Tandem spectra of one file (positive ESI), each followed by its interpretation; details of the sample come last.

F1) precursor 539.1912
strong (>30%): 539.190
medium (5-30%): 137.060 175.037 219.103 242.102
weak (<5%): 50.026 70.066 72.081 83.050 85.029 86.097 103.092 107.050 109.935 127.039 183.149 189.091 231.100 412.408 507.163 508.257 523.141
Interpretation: Low-mass fragments fit 127.039 C6H7O3+, 107.050 C7H7O+, 86.097 C5H12N+, 85.029 C4H5O2+, 70.066 C4H8N+. No confident formula. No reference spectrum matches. Retention time: 7.8 min.

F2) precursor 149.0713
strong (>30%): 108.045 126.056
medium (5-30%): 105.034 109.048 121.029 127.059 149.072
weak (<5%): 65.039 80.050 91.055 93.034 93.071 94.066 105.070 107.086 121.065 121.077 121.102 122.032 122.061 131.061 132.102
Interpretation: Best ion formula, uncertain: C8H9N2O+. Retention time: 7.9 min.

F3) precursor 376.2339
strong (>30%): 95.086 [C7H11+] 137.060 [C8H9O2+]
medium (5-30%): 75.045 [C3H7O2+] 81.071 [C6H9+] 85.029 [C4H5O2+] 91.055 [C7H7+] 93.071 [C7H9+] 96.090 105.071 [C8H9+] 107.050 [C7H7O+] 133.101 [C10H13+] 135.117 [C10H15+] 145.050 [C6H9O4+] 151.039 [C8H7O3+] 151.113 [C10H15O+] 167.071 [C9H11O3+] 216.088 [C9H14NO5+] 358.172 376.233 [C18H34NO7+ precursor]
weak (<5%): 70.066 [C4H8N+] 84.081 [C5H10N+] 107.087 [C8H11+]
Interpretation: Best ion formula, uncertain: C18H34NO7+. Retention time: 7.9 min.

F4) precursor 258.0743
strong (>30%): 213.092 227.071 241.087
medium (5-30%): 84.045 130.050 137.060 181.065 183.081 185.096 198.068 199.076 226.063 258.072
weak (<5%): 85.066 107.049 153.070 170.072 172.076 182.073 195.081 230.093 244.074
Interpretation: Low-mass fragments fit 130.050 C5H8NO3+, 84.045 C4H6NO+. No confident formula. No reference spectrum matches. Retention time: 7.8 min.

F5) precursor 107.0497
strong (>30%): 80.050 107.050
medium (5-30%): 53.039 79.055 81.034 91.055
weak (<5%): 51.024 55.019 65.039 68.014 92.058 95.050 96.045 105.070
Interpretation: The ion is C7H7O+. Possibly formed in the source. Retention time: 7.9 min.

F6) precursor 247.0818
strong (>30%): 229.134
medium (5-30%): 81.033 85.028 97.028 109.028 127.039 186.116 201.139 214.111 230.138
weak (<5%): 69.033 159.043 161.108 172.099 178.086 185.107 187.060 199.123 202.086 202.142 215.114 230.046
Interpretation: Best ion formula, uncertain: C10H15O7+. The call may need more than this one scan. Some main peaks are unassigned, so the spectrum may be mixed. Retention time: 7.8 min.

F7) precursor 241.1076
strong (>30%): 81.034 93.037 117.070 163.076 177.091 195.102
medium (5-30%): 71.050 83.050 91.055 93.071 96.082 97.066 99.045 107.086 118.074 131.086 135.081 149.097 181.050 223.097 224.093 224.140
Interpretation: Precursor loses H2O to 223.097, CH2O2 to 195.102, CH2O2 + H2O to 177.091. Low-mass fragments fit 149.097 C10H13O+, 135.081 C9H11O+, 131.086 C10H11+, 117.070 C9H9+, 107.086 C8H11+, 99.045 C5H7O2+, 97.066 C6H9O+, 96.082 C6H10N+, 93.071 C7H9+, 91.055 C7H7+, 83.050 C5H7O+, 81.034 C5H5O+, 71.050 C4H7O+. No confident formula. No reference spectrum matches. Retention time: 7.8 min.

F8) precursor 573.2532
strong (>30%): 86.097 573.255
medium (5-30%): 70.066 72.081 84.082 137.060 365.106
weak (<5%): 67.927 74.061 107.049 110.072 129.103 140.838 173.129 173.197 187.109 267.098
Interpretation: Low-mass fragments fit 173.129 C8H17N2O2+, 129.103 C6H13N2O+, 110.072 C5H8N3+, 107.049 C7H7O+, 86.097 C5H12N+, 84.082 C5H10N+, 74.061 C3H8NO+, 72.081 C4H10N+, 70.066 C4H8N+. Formula candidates: C23H37N6O11+, score 0.09. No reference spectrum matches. Retention time: 7.8 min.

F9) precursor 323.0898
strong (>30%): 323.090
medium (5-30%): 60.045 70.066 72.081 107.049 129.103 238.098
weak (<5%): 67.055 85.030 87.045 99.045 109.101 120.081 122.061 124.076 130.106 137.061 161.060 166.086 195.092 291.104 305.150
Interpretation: Low-mass fragments fit 137.061 C8H9O2+, 129.103 C6H13N2O+, 124.076 C7H10NO+, 122.061 C7H8NO+, 109.101 C8H13+, 107.049 C7H7O+, 99.045 C5H7O2+, 87.045 C4H7O2+, 72.081 C4H10N+, 70.066 C4H8N+, 67.055 C5H7+. No confident formula. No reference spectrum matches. Retention time: 7.9 min.

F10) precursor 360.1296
strong (>30%): 85.029 [C4H5O2+] 97.029 [C5H5O2+] 105.019 [C3H5O4+] 109.029 [C6H5O2+] 127.040 [C6H7O3+] 145.050 [C6H9O4+] 231.051 [C9H11O7+]
medium (5-30%): 55.019 [C3H3O+] 69.034 [C4H5O+] 73.029 [C3H5O2+] 81.034 [C5H5O+] 87.008 [C3H3O3+] 99.045 [C5H7O2+] 108.045 128.043 129.019 [C5H5O4+] 159.029 [C6H7O5+] 189.040 [C7H9O6+] 248.078 [C9H14NO7+] 249.061 [C9H13O8+] 266.088 [C9H16NO8+ (loss of C6H6O)] 360.130 [C15H22NO9+ precursor]
Interpretation: Likely O=C(O)CC(=O)OCC1OC(Oc2ccccc2)C(O)C(O)C1O or a close isomer (C15H18O9, [M+NH4]+). Retention time: 7.9 min.
Structure candidates for C15H18O9 [M+NH4]+, most likely first: O=C(O)CC(=O)OCC1OC(Oc2ccccc2)C(O)C(O)C1O: 71%; none of these: 29%

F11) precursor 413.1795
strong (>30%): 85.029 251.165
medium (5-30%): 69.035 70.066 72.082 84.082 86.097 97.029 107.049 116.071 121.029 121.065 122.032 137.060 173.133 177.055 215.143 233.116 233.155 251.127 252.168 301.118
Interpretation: Precursor loses C6H10O5 to 251.127. Low-mass fragments fit 173.133 C13H17+, 121.065 C8H9O+, 116.071 C5H10NO2+, 107.049 C7H7O+, 97.029 C5H5O2+, 86.097 C5H12N+, 85.029 C4H5O2+, 84.082 C5H10N+, 72.082 C4H10N+. No confident formula. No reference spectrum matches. Retention time: 7.8 min.

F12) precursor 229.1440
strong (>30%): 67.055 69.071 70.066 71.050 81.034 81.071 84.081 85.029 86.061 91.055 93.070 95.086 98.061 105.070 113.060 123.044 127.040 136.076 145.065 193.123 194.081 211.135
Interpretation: Precursor loses 2 H2O to 193.123. Low-mass fragments fit 127.040 C6H7O3+, 113.060 C6H9O2+, 95.086 C7H11+, 93.070 C7H9+, 85.029 C4H5O2+, 84.081 C5H10N+, 81.071 C6H9+, 81.034 C5H5O+, 71.050 C4H7O+. No confident formula. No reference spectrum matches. Retention time: 7.8 min.

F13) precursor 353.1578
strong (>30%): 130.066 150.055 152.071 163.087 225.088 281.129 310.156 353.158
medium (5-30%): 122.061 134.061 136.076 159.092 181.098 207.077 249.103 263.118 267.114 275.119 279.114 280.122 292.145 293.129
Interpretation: Low-mass fragments fit 163.087 C9H11N2O+, 159.092 C10H11N2+, 152.071 C8H10NO2+, 150.055 C8H8NO2+, 136.076 C8H10NO+, 130.066 C9H8N+, 122.061 C7H8NO+. No confident formula. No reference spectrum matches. Retention time: 7.8 min.

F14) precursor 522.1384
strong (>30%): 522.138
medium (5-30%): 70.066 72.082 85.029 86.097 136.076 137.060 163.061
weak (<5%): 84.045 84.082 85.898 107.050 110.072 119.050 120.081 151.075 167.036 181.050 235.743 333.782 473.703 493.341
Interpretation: Low-mass fragments fit 120.081 C8H10N+, 110.072 C5H8N3+, 107.050 C7H7O+, 86.097 C5H12N+, 85.029 C4H5O2+, 84.082 C5H10N+, 84.045 C4H6NO+, 72.082 C4H10N+, 70.066 C4H8N+. No confident formula. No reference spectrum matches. Retention time: 7.8 min.

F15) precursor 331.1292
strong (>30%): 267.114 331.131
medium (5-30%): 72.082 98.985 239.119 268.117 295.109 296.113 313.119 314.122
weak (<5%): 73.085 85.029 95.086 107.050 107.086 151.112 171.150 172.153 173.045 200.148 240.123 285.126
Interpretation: Precursor loses H2O to 313.119, 2 H2O to 295.109, CH2O2 to 285.126, CH2O2 + H2O to 267.114. Formula candidates: C17H19N2O5+, score 0.88. The first would be C17H18N2O5 as [M+H]+. Under C17H19N2O5+: peaks explained: 313.119 C17H17N2O4+, 295.109 C17H15N2O3+, 285.126 C16H17N2O3+, 267.114 C16H15N2O2+, 239.119 C15H15N2O+, 173.045 C7H9O5+, 151.112 C10H15O+, 107.086 C8H11+, 107.050 C7H7O+, 95.086 C7H11+, 85.029 C4H5O2+, 72.082 C4H10N+. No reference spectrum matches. Retention time: 7.9 min.

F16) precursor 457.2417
strong (>30%): 70.066 [C4H8N+] 72.082 [C4H10N+] 86.097 [C5H12N+] 107.050 [C7H7O+] 136.076 [C8H10NO+] 143.118 [C7H15N2O+]
medium (5-30%): 84.081 [C5H10N+] 116.071 [C5H10NO2+] 120.082 [C8H10N+] 127.040 [C6H7O3+] 129.102 [C6H13N2O+] 151.076 [C9H11O2+] 152.080 171.114 [C8H15N2O2+] 171.149 203.053 204.059 270.181 [C11H22N6O2+•] 277.142 [C12H17N6O2+] 295.154 345.226 [C14H29N6O4+] 369.250
Interpretation: Best ion formula, uncertain: C19H33N6O7+. The call may need more than this one scan. Retention time: 7.8 min.

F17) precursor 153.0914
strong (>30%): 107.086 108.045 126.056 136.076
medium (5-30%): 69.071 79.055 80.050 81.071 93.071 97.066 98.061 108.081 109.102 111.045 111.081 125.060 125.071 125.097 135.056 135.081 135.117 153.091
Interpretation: Ion C9H13O2+, likely [M+H]+ of C9H12O2; structure open. Retention time: 7.8 min.

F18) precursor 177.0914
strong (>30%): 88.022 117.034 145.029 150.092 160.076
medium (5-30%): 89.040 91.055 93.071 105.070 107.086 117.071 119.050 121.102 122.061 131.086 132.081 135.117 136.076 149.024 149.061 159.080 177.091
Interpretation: Best ion formula, uncertain: C11H13O2+. Retention time: 7.8 min.

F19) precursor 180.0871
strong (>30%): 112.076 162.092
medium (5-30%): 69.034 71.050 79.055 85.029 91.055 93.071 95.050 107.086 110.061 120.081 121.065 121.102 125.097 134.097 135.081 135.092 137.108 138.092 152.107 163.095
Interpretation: Best ion formula, uncertain: C6H14NO5+. Some main peaks are unassigned, so the spectrum may be mixed. Retention time: 7.9 min.

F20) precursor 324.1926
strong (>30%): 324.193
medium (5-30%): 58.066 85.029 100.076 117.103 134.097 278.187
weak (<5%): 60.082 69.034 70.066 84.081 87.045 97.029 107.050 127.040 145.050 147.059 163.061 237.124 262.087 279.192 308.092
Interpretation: Precursor loses CH2O2 to 278.187. Low-mass fragments fit 145.050 C6H9O4+, 134.097 C9H12N+, 127.040 C6H7O3+, 117.103 C5H13N2O+, 107.050 C7H7O+, 100.076 C5H10NO+, 97.029 C5H5O2+, 87.045 C4H7O2+, 85.029 C4H5O2+, 84.081 C5H10N+, 70.066 C4H8N+, 69.034 C4H5O+. No confident formula. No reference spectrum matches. Retention time: 7.8 min.

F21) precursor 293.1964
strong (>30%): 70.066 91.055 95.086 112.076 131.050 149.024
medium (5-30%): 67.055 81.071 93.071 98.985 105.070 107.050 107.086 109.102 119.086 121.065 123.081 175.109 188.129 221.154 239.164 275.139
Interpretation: Precursor loses 3 H2O to 239.164. Low-mass fragments fit 112.076 C6H10NO+, 93.071 C7H9+, 91.055 C7H7+, 81.071 C6H9+, 67.055 C5H7+. No confident formula. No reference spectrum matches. Retention time: 7.8 min.

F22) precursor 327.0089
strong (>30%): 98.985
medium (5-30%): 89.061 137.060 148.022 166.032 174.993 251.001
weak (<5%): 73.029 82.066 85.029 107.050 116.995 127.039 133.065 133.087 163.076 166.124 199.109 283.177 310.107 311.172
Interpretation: The ion is C9H19Cl3O4P+. Retention time: 7.8 min.

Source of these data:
Species: Cyrtopodium glutiniferum
Mass spectrometer: Q Exactive Plus
Preparation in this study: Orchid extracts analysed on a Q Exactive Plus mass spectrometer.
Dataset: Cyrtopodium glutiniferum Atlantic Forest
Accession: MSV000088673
